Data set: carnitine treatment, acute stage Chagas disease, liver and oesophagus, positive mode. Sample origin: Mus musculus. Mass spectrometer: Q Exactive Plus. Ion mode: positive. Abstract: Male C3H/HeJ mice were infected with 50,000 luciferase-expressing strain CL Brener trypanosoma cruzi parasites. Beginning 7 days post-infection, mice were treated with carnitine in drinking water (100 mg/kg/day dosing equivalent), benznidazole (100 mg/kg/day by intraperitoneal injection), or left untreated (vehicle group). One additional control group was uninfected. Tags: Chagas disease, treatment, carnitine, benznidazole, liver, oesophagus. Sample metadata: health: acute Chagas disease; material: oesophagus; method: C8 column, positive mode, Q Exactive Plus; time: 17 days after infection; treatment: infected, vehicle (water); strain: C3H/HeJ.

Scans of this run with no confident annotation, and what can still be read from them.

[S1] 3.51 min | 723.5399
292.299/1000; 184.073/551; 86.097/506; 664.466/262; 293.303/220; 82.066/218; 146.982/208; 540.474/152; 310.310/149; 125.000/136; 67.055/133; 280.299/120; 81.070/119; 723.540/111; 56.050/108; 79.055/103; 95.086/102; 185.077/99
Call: Tentatively the lipid SM 34:2;O2 (C39H77N2O6P, [M+Na]+).
Fragment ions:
m/z 56.050 C3H6N+
m/z 67.055 C5H7+
m/z 79.055 C6H7+
m/z 81.070 C6H9+
m/z 82.066 C5H8N+
m/z 86.097 C5H12N+
m/z 95.086 C7H11+
m/z 146.982 C2H5NaO4P+
m/z 310.310 C20H40NO+
m/z 540.474 C34H63NNaO2+
m/z 664.466 C36H68NNaO6P+ loss of C3H9N
m/z 723.540 C39H77N2NaO6P+ precursor

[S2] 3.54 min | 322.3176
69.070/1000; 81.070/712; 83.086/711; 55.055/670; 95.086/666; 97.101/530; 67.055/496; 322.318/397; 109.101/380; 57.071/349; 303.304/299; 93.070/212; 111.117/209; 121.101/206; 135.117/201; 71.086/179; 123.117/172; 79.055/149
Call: Low-mass fragments fit 121.101 C9H13+, 111.117 C8H15+, 109.101 C8H13+, 97.101 C7H13+, 95.086 C7H11+, 93.070 C7H9+, 83.086 C6H11+, 81.070 C6H9+, 79.055 C6H7+, 71.086 C5H11+, 69.070 C5H9+, 67.055 C5H7+, 57.071 C4H9+, 55.055 C4H7+.

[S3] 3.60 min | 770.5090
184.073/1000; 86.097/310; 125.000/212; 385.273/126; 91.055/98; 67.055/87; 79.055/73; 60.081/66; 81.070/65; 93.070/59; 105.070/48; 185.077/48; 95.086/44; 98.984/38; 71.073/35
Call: Low-mass fragments fit 93.070 C7H9+, 91.055 C7H7+, 86.097 C5H12N+, 81.070 C6H9+, 79.055 C6H7+, 67.055 C5H7+, 60.081 C3H10N+.

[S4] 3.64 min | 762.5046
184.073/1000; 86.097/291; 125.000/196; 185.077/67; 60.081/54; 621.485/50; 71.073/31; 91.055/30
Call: Ion formula probably C41H74NNaO8P+.
Fragment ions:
m/z 60.081 C3H10N+
m/z 86.097 C5H12N+
m/z 621.485 C39H66NaO4+

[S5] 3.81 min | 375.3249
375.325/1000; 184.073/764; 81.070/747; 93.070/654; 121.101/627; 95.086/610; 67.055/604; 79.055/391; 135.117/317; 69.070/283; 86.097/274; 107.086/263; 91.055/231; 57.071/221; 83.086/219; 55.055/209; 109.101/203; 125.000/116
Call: Low-mass fragments fit 135.117 C10H15+, 121.101 C9H13+, 109.101 C8H13+, 107.086 C8H11+, 95.086 C7H11+, 93.070 C7H9+, 91.055 C7H7+, 86.097 C5H12N+, 83.086 C6H11+, 81.070 C6H9+, 79.055 C6H7+, 69.070 C5H9+, 67.055 C5H7+, 57.071 C4H9+, 55.055 C4H7+.

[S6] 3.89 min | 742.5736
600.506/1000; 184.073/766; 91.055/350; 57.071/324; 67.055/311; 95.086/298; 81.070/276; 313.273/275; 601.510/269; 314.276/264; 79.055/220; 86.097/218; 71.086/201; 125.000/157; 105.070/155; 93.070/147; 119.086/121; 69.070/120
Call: Ion formula probably C40H82NNaO7P+. Another ion of the same compound would help confirm this.
Fragment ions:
m/z 57.071 C4H9+
m/z 67.055 C5H7+
m/z 69.070 C5H9+
m/z 71.086 C5H11+
m/z 79.055 C6H7+
m/z 81.070 C6H9+
m/z 86.097 C5H12N+
m/z 91.055 C7H7+
m/z 93.070 C7H9+
m/z 95.086 C7H11+
m/z 105.070 C8H9+
m/z 119.086 C9H11+
m/z 313.273 C19H37O3+

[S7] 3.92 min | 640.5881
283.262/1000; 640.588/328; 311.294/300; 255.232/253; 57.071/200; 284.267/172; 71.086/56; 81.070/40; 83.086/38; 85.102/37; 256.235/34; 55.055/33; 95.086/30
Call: Ion formula probably C39H78NO5+.
Fragment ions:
m/z 57.071 C4H9+
m/z 71.086 C5H11+
m/z 81.070 C6H9+
m/z 255.232 C16H31O2+
m/z 283.262 C18H35O2+
m/z 311.294 C20H39O2+
m/z 640.588 C39H78NO5+ precursor

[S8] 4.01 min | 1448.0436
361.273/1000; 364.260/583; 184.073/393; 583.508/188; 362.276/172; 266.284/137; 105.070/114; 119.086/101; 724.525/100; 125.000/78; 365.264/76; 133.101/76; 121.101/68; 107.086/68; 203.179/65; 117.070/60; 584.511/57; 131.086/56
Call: Probably PE O-36:5, C41H74NO7P, as [2M+H]+. Another ion of the same compound would help confirm this.
Fragment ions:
m/z 105.070 C8H9+
m/z 107.086 C8H11+
m/z 117.070 C9H9+
m/z 119.086 C9H11+
m/z 121.101 C9H13+
m/z 125.000 C2H6O4P+
m/z 131.086 C10H11+
m/z 133.101 C10H13+
m/z 184.073 C5H15NO4P+
m/z 203.179 C15H23+
m/z 266.284 C18H36N+
m/z 361.273 C23H37O3+
m/z 364.260 C18H39NO4P+

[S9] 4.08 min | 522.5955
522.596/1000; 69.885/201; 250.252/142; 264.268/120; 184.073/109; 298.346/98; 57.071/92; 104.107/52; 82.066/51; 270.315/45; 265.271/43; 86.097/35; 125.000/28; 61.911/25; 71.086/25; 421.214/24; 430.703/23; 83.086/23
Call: Low-mass fragments fit 104.107 C5H14NO+, 86.097 C5H12N+, 83.086 C6H11+, 82.066 C5H8N+, 71.086 C5H11+, 57.071 C4H9+.

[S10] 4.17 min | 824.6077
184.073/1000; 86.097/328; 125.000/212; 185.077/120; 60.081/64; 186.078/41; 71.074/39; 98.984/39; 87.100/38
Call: Ion formula probably C47H85NO8P+.

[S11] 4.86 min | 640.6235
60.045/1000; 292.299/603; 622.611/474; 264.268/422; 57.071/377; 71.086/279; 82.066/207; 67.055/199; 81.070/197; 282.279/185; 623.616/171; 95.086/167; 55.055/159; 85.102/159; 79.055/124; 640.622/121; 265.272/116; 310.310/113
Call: Tentatively the lipid Cer 40:0;O3 (C40H81NO4, [M+H]+).
Fragment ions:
m/z 55.055 C4H7+
m/z 57.071 C4H9+
m/z 60.045 C2H6NO+
m/z 67.055 C5H7+
m/z 71.086 C5H11+
m/z 79.055 C6H7+
m/z 81.070 C6H9+
m/z 82.066 C5H8N+
m/z 85.102 C6H13+
m/z 95.086 C7H11+
m/z 264.268 C18H34N+
m/z 282.279 C18H36NO+
m/z 292.299 C20H38N+
m/z 310.310 C20H40NO+
m/z 640.622 C40H82NO4+ precursor

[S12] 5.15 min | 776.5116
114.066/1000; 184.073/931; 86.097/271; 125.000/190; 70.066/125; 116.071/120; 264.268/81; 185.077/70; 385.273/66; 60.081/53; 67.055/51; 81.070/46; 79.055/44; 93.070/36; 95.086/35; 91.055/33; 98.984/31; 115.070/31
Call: Low-mass fragments fit 116.071 C5H10NO2+, 114.066 C4H8N3O+, 86.097 C5H12N+, 70.066 C4H8N+, 67.055 C5H7+, 60.081 C3H10N+.

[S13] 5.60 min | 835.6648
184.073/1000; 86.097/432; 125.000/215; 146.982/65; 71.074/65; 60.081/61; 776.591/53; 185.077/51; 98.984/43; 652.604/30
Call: Ion formula probably C47H93N2NaO6P+.
Fragment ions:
m/z 60.081 C3H10N+
m/z 86.097 C5H12N+
m/z 146.982 C2H5NaO4P+
m/z 776.591 C44H84NNaO6P+ loss of C3H9N

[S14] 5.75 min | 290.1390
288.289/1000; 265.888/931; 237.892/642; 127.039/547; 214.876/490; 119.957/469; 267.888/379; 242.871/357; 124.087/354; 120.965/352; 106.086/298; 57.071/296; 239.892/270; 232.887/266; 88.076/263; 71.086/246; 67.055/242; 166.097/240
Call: Low-mass fragments fit 166.097 C8H12N3O+, 124.087 C6H10N3+, 106.086 C4H12NO2+, 88.076 C4H10NO+, 71.086 C5H11+, 67.055 C5H7+, 57.071 C4H9+.

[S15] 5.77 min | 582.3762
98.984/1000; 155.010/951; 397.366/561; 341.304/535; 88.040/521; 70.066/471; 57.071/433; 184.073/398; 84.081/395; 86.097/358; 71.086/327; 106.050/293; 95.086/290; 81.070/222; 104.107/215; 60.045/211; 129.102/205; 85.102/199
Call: Tentatively the lipid LPS 22:0 (C28H56NO9P, [M+H]+).
Fragment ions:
m/z 57.071 C4H9+
m/z 60.045 C2H6NO+
m/z 70.066 C4H8N+
m/z 71.086 C5H11+
m/z 81.070 C6H9+
m/z 84.081 C5H10N+
m/z 85.102 C6H13+
m/z 86.097 C5H12N+
m/z 88.040 C3H6NO2+
m/z 95.086 C7H11+
m/z 98.984 H4O4P+
m/z 104.107 C5H14NO+
m/z 106.050 C3H8NO3+
m/z 155.010 C3H8O5P+
m/z 184.073 C5H15NO4P+
m/z 341.304 C21H41O3+

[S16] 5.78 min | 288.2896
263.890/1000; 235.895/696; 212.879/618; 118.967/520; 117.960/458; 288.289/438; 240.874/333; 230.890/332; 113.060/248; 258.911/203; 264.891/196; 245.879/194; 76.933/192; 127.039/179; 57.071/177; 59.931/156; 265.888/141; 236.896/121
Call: Ion formula probably C17H38NO2+. Some main peaks are unassigned, so the spectrum may be mixed.

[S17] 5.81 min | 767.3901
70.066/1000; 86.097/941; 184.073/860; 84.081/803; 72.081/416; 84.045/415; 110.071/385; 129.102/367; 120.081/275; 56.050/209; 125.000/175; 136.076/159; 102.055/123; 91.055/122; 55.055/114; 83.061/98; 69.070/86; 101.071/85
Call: Low-mass fragments fit 120.081 C8H10N+, 110.071 C5H8N3+, 102.055 C4H8NO2+, 101.071 C4H9N2O+, 91.055 C7H7+, 86.097 C5H12N+, 84.081 C5H10N+, 84.045 C4H6NO+, 83.061 C4H7N2+, 72.081 C4H10N+, 70.066 C4H8N+, 69.070 C5H9+, 56.050 C3H6N+, 55.055 C4H7+.

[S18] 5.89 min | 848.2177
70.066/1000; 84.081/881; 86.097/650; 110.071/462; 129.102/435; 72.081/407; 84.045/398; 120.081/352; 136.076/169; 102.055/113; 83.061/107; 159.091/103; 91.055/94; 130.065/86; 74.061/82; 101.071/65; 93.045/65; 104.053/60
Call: Low-mass fragments fit 159.091 C10H11N2+, 130.065 C9H8N+, 120.081 C8H10N+, 110.071 C5H8N3+, 102.055 C4H8NO2+, 101.071 C4H9N2O+, 93.045 C5H5N2+, 91.055 C7H7+, 86.097 C5H12N+, 84.081 C5H10N+, 84.045 C4H6NO+, 83.061 C4H7N2+, 74.061 C3H8NO+, 72.081 C4H10N+, 70.066 C4H8N+.

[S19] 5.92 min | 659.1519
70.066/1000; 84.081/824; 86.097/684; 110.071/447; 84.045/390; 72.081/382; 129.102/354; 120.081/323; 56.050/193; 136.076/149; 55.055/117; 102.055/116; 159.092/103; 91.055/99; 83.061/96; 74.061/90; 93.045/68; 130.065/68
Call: Formula candidates: C21H31N4O20+, score 0.30. Low-mass fragments fit 159.092 C10H11N2+, 130.065 C9H8N+, 120.081 C8H10N+, 110.071 C5H8N3+, 102.055 C4H8NO2+, 93.045 C5H5N2+, 91.055 C7H7+, 86.097 C5H12N+, 84.081 C5H10N+, 84.045 C4H6NO+, 83.061 C4H7N2+, 74.061 C3H8NO+, 72.081 C4H10N+, 70.066 C4H8N+, 56.050 C3H6N+, 55.055 C4H7+.

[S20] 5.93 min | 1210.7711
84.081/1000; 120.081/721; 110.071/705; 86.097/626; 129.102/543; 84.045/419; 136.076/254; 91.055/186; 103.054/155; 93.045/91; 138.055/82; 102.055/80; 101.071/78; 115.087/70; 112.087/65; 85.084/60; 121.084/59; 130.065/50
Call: Low-mass fragments fit 130.065 C9H8N+, 120.081 C8H10N+, 115.087 C5H11N2O+, 112.087 C5H10N3+, 110.071 C5H8N3+, 103.054 C8H7+, 102.055 C4H8NO2+, 101.071 C4H9N2O+, 93.045 C5H5N2+, 91.055 C7H7+, 86.097 C5H12N+, 84.081 C5H10N+, 84.045 C4H6NO+.

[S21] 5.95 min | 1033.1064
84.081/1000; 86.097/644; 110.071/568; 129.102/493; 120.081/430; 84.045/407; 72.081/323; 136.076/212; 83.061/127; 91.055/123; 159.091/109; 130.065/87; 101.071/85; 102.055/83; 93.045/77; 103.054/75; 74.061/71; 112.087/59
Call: Low-mass fragments fit 159.091 C10H11N2+, 130.065 C9H8N+, 120.081 C8H10N+, 112.087 C5H10N3+, 110.071 C5H8N3+, 103.054 C8H7+, 102.055 C4H8NO2+, 101.071 C4H9N2O+, 93.045 C5H5N2+, 91.055 C7H7+, 86.097 C5H12N+, 84.081 C5H10N+, 84.045 C4H6NO+, 83.061 C4H7N2+, 74.061 C3H8NO+, 72.081 C4H10N+.

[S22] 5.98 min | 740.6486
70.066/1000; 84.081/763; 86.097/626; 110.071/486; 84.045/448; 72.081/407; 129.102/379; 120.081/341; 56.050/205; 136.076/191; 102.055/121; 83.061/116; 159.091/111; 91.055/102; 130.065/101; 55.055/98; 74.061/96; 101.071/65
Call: Formula candidates: C43H86N3O6+, score 0.10. Low-mass fragments fit 159.091 C10H11N2+, 130.065 C9H8N+, 120.081 C8H10N+, 110.071 C5H8N3+, 102.055 C4H8NO2+, 101.071 C4H9N2O+, 91.055 C7H7+, 86.097 C5H12N+, 84.081 C5H10N+, 84.045 C4H6NO+, 83.061 C4H7N2+, 74.061 C3H8NO+, 72.081 C4H10N+, 70.066 C4H8N+, 56.050 C3H6N+, 55.055 C4H7+.

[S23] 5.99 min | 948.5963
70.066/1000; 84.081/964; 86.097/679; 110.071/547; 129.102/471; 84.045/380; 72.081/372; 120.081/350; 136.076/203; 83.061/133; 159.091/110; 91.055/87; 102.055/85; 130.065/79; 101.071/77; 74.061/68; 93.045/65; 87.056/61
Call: Low-mass fragments fit 159.091 C10H11N2+, 130.065 C9H8N+, 120.081 C8H10N+, 110.071 C5H8N3+, 102.055 C4H8NO2+, 101.071 C4H9N2O+, 93.045 C5H5N2+, 91.055 C7H7+, 87.056 C3H7N2O+, 86.097 C5H12N+, 84.081 C5H10N+, 84.045 C4H6NO+, 83.061 C4H7N2+, 74.061 C3H8NO+, 72.081 C4H10N+, 70.066 C4H8N+.

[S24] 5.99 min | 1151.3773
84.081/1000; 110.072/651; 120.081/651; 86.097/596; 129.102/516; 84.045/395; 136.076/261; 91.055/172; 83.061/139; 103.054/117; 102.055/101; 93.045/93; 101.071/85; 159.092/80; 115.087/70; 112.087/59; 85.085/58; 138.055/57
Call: Low-mass fragments fit 159.092 C10H11N2+, 138.055 C7H8NO2+, 120.081 C8H10N+, 115.087 C5H11N2O+, 112.087 C5H10N3+, 110.072 C5H8N3+, 103.054 C8H7+, 102.055 C4H8NO2+, 101.071 C4H9N2O+, 93.045 C5H5N2+, 91.055 C7H7+, 86.097 C5H12N+, 84.081 C5H10N+, 84.045 C4H6NO+, 83.061 C4H7N2+.

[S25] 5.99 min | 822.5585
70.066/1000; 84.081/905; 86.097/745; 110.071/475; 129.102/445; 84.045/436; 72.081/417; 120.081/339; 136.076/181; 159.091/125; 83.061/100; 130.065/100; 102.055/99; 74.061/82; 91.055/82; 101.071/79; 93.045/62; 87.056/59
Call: Low-mass fragments fit 159.091 C10H11N2+, 130.065 C9H8N+, 120.081 C8H10N+, 110.071 C5H8N3+, 102.055 C4H8NO2+, 101.071 C4H9N2O+, 93.045 C5H5N2+, 91.055 C7H7+, 87.056 C3H7N2O+, 86.097 C5H12N+, 84.081 C5H10N+, 84.045 C4H6NO+, 83.061 C4H7N2+, 74.061 C3H8NO+, 72.081 C4H10N+, 70.066 C4H8N+.
